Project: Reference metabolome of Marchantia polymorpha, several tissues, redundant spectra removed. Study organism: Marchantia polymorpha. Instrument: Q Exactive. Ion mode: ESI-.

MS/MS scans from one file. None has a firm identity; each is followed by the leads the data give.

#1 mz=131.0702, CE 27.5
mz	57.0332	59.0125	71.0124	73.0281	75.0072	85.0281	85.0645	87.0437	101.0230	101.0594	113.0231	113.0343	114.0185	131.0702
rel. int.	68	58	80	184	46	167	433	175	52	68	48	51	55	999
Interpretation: Losses from the precursor: CH2O to 101.0594, CH2O2 to 85.0645, C2H6O to 85.0281, C4H8 to 75.0072. No formula scored well. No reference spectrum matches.

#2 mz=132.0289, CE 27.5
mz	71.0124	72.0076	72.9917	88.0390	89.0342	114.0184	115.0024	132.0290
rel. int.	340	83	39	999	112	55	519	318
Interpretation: Losses from the precursor: NH3 to 115.0024, CO2 to 88.0390. No formula scored well. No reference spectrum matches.

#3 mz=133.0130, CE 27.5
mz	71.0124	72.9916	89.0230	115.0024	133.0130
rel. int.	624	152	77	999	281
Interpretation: Losses from the precursor: H2O to 115.0024, C2H4O2 to 72.9916. No formula scored well. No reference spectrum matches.

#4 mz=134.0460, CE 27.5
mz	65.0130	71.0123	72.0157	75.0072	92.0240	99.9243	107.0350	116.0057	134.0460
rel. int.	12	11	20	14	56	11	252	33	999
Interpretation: Losses from the precursor: HCN to 107.0350. Fragments with one fitting formula: 107.0350 C3H7O4-. Ranked ion formulas (unconfirmed): C4H8NO4- (score 0.27, explains 28%). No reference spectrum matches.

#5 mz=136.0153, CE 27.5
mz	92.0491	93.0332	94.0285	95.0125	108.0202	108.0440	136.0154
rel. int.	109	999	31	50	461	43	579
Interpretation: Losses from the precursor: CO to 108.0202. Fragments with one fitting formula: 108.0202 C4H2N3O-. No formula scored well. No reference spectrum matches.

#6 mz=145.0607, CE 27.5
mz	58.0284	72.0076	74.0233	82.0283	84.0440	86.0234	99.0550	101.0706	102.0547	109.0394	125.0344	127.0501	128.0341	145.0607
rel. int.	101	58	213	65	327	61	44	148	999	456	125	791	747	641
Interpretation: Losses from the precursor: NH3 to 128.0341, H2O to 127.0501, 2 H2O to 109.0394, HNCO to 102.0547. No formula scored well. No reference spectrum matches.

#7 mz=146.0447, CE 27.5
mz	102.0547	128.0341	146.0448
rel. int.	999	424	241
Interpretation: Losses from the precursor: H2O to 128.0341, CO2 to 102.0547. No formula scored well. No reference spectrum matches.

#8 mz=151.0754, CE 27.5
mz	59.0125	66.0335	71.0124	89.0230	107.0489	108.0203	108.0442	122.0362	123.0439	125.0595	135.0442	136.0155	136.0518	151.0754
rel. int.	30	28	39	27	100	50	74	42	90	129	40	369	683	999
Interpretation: Losses from the precursor: C2H4 to 123.0439. Fragments with one fitting formula: 122.0362 C5H4N3O-, 108.0203 C4H2N3O-. No formula scored well. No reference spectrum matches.

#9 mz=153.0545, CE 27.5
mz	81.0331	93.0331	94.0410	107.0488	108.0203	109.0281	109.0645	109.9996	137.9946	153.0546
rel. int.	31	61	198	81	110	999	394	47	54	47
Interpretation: Losses from the precursor: CO2 to 109.0645. Fragments with one fitting formula: 108.0203 C4H2N3O-, 94.0410 C4H4N3-. No formula scored well. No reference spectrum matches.

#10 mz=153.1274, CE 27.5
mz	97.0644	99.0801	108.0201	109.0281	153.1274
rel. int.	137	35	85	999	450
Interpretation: Losses from the precursor: C4H8 to 97.0644. No formula scored well. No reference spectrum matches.

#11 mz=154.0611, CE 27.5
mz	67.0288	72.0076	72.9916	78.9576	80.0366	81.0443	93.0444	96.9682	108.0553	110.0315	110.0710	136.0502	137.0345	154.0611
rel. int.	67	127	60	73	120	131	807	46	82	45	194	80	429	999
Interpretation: Losses from the precursor: NH3 to 137.0345, CO2 to 110.0710, CH2O2 to 108.0553. No formula scored well. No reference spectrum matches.

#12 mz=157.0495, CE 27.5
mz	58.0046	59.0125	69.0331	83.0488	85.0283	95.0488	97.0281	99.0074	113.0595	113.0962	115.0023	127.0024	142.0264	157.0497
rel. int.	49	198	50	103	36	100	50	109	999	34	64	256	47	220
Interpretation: Losses from the precursor: CO2 to 113.0595, C2H2O3 to 83.0488. No formula scored well. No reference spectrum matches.

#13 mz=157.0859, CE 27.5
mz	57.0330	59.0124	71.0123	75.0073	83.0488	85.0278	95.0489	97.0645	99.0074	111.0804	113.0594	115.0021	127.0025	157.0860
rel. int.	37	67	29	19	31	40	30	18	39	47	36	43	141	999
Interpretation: Losses from the precursor: CH2O2 to 111.0804, C2H4O2 to 97.0645. No formula scored well. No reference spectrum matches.

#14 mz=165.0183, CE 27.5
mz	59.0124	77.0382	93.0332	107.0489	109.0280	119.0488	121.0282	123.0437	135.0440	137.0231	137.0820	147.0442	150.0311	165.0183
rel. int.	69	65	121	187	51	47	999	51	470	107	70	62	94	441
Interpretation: Losses from the precursor: CO to 137.0231, CO2 to 121.0282. No formula scored well. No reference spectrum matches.

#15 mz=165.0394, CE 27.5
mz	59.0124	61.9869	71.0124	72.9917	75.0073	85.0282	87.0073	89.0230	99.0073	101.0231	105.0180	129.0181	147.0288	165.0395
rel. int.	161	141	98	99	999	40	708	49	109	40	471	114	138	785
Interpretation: Losses from the precursor: H2O to 147.0288, 2 H2O to 129.0181, C2H4O2 to 105.0180. No formula scored well. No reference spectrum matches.

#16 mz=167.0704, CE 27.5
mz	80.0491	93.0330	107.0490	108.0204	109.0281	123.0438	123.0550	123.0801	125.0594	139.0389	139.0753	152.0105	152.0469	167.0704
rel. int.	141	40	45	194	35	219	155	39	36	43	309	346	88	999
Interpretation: Losses from the precursor: CO to 139.0753, C2H4 to 139.0389, CO2 to 123.0801, C2H4O2 to 107.0490. Fragments with one fitting formula: 152.0469 C6H6N3O2-, 108.0204 C4H2N3O-. No formula scored well. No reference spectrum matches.

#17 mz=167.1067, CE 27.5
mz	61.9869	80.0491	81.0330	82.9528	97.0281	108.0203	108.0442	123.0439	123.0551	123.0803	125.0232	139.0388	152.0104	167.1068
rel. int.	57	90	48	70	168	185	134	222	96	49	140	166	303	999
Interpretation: No formula scored well. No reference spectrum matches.

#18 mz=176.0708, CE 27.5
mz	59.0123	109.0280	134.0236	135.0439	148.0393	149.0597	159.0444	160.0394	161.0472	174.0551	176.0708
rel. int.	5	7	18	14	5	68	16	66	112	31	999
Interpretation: Losses from the precursor: NH3 to 159.0444, HCN to 149.0597, C3H6 to 134.0236. No formula scored well. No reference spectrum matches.

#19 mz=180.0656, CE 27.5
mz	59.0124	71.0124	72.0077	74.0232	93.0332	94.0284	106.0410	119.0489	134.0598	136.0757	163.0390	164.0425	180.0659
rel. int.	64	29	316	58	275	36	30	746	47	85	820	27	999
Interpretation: Losses from the precursor: NH3 to 163.0390, CO2 to 136.0757. No formula scored well. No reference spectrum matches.

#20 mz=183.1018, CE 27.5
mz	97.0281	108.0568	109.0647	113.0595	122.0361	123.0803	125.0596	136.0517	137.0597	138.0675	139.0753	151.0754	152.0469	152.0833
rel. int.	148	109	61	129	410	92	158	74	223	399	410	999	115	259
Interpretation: Losses from the precursor: CH4O to 151.0754, C2H6O to 137.0597. Fragments with one fitting formula: 152.0833 C7H10N3O-, 138.0675 C6H8N3O-, 136.0517 C6H6N3O-, 122.0361 C5H4N3O-, 108.0568 C5H6N3-. No formula scored well. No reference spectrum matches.

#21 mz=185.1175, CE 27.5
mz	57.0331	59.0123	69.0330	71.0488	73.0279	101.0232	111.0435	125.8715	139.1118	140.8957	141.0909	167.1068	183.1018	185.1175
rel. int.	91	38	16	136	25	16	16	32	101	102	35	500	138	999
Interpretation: Losses from the precursor: H2O to 167.1068, CH2O2 to 139.1118. No formula scored well. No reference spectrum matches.

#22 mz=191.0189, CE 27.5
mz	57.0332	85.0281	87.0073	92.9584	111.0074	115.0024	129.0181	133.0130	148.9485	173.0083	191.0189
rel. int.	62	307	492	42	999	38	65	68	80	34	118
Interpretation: Tentative composition C6H7O7-. The call may need more than this one scan.

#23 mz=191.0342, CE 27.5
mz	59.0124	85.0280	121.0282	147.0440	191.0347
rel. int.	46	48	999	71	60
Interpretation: Ranked ion formulas (unconfirmed): C5H8ClN4O2- (score 0.21, explains 71%). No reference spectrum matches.

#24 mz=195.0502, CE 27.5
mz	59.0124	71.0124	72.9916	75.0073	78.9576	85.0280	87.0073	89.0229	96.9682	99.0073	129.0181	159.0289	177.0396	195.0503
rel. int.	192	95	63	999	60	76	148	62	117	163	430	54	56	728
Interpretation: Tentative composition C6H11O7-. The call may need more than this one scan.

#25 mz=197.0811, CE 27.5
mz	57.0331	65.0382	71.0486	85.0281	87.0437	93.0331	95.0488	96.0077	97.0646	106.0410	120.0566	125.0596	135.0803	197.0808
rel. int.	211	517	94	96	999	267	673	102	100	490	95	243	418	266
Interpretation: Losses from the precursor: C5H8O4 to 65.0382. Fragments with one fitting formula: 120.0566 C6H6N3-, 106.0410 C5H4N3-. No formula scored well. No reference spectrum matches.

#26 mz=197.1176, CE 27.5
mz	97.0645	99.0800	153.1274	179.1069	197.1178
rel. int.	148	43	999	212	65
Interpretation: Losses from the precursor: H2O to 179.1069, CO2 to 153.1274. No formula scored well. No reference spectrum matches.

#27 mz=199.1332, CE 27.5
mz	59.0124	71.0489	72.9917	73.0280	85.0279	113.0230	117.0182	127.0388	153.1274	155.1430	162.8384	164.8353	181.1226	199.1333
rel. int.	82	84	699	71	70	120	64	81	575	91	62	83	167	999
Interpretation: Losses from the precursor: H2O to 181.1226, CO2 to 155.1430, CH2O2 to 153.1274. No formula scored well. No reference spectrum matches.

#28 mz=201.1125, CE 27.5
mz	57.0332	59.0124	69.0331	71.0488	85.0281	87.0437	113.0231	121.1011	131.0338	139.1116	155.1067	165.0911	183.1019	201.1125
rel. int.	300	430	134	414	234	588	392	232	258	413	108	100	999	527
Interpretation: Losses from the precursor: H2O to 183.1019, CH2O2 to 155.1067. No formula scored well. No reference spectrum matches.

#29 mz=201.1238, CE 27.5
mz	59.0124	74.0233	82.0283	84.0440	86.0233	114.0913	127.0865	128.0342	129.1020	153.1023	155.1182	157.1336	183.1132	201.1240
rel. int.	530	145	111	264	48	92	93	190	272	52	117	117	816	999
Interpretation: Losses from the precursor: H2O to 183.1132, CO2 to 157.1336, CH2O2 to 155.1182. No formula scored well. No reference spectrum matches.
